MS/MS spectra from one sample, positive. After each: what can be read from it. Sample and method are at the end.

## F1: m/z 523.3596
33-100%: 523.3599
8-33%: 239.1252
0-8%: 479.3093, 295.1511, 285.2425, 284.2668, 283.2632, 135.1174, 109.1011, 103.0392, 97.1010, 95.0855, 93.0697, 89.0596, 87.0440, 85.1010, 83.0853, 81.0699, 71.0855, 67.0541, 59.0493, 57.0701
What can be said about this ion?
Tentative composition C28H52NaO7+. Observed at 503 s.

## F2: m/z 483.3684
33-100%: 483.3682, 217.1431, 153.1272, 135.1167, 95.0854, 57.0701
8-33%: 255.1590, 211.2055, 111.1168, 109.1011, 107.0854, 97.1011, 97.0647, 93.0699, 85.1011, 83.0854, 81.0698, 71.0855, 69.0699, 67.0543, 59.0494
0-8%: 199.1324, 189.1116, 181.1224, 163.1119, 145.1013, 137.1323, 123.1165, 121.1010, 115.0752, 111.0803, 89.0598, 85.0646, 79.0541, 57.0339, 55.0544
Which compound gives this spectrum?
Fragments: 217.1431 C11H21O4+, 153.1272 C10H17O+, 135.1167 C10H15+. Tentative composition C28H51O6+. Confidence 0.62. Observed at 504 s.

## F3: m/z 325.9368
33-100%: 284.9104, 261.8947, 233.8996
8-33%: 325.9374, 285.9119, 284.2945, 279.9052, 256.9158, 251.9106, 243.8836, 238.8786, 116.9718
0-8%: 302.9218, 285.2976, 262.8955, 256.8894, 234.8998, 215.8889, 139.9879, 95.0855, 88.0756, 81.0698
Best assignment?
Likely inorganic or metal-containing ion. Confidence 0.80. Observed at 508 s.

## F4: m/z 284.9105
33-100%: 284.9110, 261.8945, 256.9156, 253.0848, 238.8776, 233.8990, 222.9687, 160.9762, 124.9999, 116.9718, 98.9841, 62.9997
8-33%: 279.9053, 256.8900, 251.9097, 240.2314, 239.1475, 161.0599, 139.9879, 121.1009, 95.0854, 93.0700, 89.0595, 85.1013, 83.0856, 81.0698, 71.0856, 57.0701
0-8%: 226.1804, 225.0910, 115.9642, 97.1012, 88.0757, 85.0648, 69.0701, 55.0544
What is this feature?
Likely inorganic or metal-containing ion. This scan alone may not settle the call. Confidence 0.78. Observed at 509 s.

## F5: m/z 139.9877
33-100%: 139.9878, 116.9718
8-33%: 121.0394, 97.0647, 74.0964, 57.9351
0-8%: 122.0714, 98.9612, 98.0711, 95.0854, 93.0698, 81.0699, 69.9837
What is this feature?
Likely inorganic or metal-containing ion. This scan alone may not settle the call. Confidence 0.78. Observed at 512 s.

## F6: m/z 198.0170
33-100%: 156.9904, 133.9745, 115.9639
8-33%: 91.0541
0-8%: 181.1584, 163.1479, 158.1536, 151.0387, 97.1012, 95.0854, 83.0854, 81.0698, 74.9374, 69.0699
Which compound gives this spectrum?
No annotation. Observed at 515 s.

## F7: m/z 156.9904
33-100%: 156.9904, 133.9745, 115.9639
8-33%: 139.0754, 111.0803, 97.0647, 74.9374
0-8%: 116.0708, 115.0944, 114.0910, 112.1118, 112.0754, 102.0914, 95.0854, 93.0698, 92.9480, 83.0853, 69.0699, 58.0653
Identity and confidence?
No annotation. Observed at 517 s.

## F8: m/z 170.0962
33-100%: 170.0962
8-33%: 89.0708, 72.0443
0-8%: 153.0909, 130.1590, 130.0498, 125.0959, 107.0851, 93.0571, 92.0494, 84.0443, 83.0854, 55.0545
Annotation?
Mass differences fit C6H6 to 92.0494. Fragments: 92.0494 C6H6N+, 55.0545 C4H7+. Composition C12H12N+; not identified further. Observed at 520 s.

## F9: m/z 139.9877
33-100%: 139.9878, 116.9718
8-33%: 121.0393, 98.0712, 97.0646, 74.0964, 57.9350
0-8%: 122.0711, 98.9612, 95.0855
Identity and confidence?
Likely inorganic or metal-containing ion. This scan alone may not settle the call. Confidence 0.78. Observed at 523 s.

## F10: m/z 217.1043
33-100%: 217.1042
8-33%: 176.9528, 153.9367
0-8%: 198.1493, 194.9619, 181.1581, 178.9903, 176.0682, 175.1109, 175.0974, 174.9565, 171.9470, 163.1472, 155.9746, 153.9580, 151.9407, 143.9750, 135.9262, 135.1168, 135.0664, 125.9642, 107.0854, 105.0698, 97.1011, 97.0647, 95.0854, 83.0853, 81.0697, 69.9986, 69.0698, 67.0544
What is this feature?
Tentative composition C8H18NaO5+. This scan alone may not settle the call. Observed at 524 s.

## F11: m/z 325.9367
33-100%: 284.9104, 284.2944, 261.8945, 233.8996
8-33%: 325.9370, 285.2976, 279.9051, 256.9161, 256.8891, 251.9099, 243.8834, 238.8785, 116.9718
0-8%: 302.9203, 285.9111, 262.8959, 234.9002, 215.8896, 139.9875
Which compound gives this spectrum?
Likely inorganic or metal-containing ion. Confidence 0.80. Observed at 529 s.

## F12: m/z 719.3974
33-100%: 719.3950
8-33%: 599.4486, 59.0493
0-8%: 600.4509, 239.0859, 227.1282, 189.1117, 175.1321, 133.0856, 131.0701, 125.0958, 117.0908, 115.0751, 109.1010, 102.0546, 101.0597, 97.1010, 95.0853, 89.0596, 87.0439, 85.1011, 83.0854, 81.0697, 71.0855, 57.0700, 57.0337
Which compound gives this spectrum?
By mass alone: 133.0856 C6H13O3+, 117.0908 C6H13O2+, 115.0751 C6H11O2+, 101.0597 C5H9O2+, 89.0596 C4H9O2+, 59.0493 C3H7O+, 57.0700 C4H9+, 57.0337 C3H5O+. Observed at 533 s.

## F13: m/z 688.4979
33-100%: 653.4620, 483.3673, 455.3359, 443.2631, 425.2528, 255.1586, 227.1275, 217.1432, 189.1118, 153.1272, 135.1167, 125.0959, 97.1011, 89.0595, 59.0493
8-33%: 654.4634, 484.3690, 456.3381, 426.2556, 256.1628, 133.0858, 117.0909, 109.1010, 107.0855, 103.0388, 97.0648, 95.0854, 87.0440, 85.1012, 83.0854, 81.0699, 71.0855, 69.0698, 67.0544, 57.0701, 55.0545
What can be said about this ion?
Mass differences fit H2O + NH3 to 653.4620. Fragment formulas: 653.4620 C37H65O9+, 455.3359 C26H47O6+, 255.1586 C14H23O4+, 227.1275 C12H19O4+, 217.1432 C11H21O4+, 189.1118 C9H17O4+. Tentative composition C37H70NO10+. Confidence 0.51. Observed at 534 s.

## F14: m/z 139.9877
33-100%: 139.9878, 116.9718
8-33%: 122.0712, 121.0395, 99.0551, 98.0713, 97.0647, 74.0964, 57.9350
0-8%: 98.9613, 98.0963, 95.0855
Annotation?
Likely inorganic or metal-containing ion. This scan alone may not settle the call. Confidence 0.78. Observed at 534 s.

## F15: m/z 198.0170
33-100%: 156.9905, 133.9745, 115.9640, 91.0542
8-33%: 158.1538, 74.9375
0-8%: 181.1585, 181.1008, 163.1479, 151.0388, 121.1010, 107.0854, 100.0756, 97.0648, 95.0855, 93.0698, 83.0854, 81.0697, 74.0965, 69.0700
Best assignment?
Unassigned. Observed at 536 s.

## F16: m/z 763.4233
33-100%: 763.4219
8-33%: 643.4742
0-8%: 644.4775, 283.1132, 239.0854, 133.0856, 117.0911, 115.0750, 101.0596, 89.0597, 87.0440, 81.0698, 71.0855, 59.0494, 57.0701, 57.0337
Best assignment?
By mass alone: 133.0856 C6H13O3+, 117.0911 C6H13O2+, 115.0750 C6H11O2+, 101.0596 C5H9O2+, 89.0597 C4H9O2+, 87.0440 C4H7O2+, 59.0494 C3H7O+, 57.0337 C3H5O+. Observed at 536 s.

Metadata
Source given for the study: built environment
Mass spectrometer: Q Exactive
Preparation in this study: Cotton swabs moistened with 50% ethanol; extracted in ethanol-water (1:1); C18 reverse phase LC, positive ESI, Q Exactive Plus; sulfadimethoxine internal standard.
Sample: extract: 50% ethanol; method: C18 positive ESI Q Exactive Plus; material: leather surface swab; surface location: couch_Rarmrest; setting: research building
Title: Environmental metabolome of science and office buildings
Keywords: built environment
Repository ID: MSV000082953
